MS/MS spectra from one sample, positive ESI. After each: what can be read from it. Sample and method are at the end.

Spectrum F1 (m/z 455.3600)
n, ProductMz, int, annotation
1, 57.0705, 242, C4H9+
2, 67.0547, 212, C5H7+
3, 69.0703, 341, C5H9+
4, 71.0859, 265, C5H11+
5, 81.0702, 552, C6H9+
6, 83.0858, 441, C6H11+
7, 87.0443, 213, C4H7O2+
8, 89.0599, 253, C4H9O2+
9, 93.0701, 464, C7H9+
10, 95.0857, 759, C7H11+
11, 97.1013, 333, C7H13+
12, 107.0856, 448, C8H11+
13, 109.1014, 640, C8H13+
14, 111.0806, 250, C7H11O+
15, 119.0857, 285, C9H11+
16, 121.1014, 415, 
17, 123.1169, 306, C9H15+
18, 125.0963, 223, 
19, 133.1014, 294, 
20, 135.1169, 294, C10H15+
21, 137.1327, 406, C10H17+
22, 147.1170, 269, C11H15+
23, 149.1329, 193, C11H17+
24, 229.1592, 218, C16H21O+
25, 247.1696, 219, C16H23O2+
26, 259.1696, 192, 
27, 437.3468, 288, C23H49O7+ (H2O lost)
28, 455.3561, 1000, C23H51O8+ precursor
Call: Best ion formula, uncertain: C23H51O8+. This ion alone may not settle the call. RT = 5.3 min

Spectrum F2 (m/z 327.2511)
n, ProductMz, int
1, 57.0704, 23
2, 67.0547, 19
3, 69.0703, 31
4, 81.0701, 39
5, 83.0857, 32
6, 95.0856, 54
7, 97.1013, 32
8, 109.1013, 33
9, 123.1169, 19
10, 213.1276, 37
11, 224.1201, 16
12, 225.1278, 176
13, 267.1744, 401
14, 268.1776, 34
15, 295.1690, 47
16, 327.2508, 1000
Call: By mass alone: 109.1013 C8H13+, 97.1013 C7H13+, 95.0856 C7H11+, 83.0857 C6H11+, 81.0701 C6H9+, 69.0703 C5H9+, 57.0704 C4H9+. RT = 5.3 min

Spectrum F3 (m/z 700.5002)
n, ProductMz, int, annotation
1, 55.0548, 243, C4H7+
2, 57.0704, 219, C4H9+
3, 67.0547, 364, C5H7+
4, 69.0703, 274, C5H9+
5, 79.0545, 237, C6H7+
6, 81.0702, 640, C6H9+
7, 83.0857, 445, C6H11+
8, 93.0700, 389, C7H9+
9, 95.0856, 766, C7H11+
10, 97.1013, 634, C7H13+
11, 99.0442, 207, C5H7O2+
12, 107.0856, 451, C8H11+
13, 109.1013, 497, C8H13+
14, 111.0806, 221, C7H11O+
15, 119.0856, 200, C9H11+
16, 121.1013, 426, 
17, 123.0805, 292, 
18, 123.1170, 261, C9H15+
19, 125.0962, 858, 
20, 133.1010, 294, 
21, 135.1170, 285, C10H15+
22, 149.0962, 191, C10H13O+
23, 153.0913, 225, C9H13O2+
24, 189.1124, 630, C9H17O4+
25, 227.1280, 1000, C12H19O4+
26, 279.2311, 200, C18H31O2+
27, 369.2282, 333, C20H33O6+
28, 387.2381, 197, C20H35O7+
Call: Best ion formula, uncertain: C38H70NO10+. RT = 5.6 min

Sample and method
Organism: Homo sapiens
Acquired on: Q Exactive
Clinical group: healthy
Method: C18 positive ESI, Q Exactive
Material: oral cavity
Extract: ethanol-water (9:1)
Study: Amerindians UrbanizationGradient
Keywords: feces, urine, skin, urban
Repository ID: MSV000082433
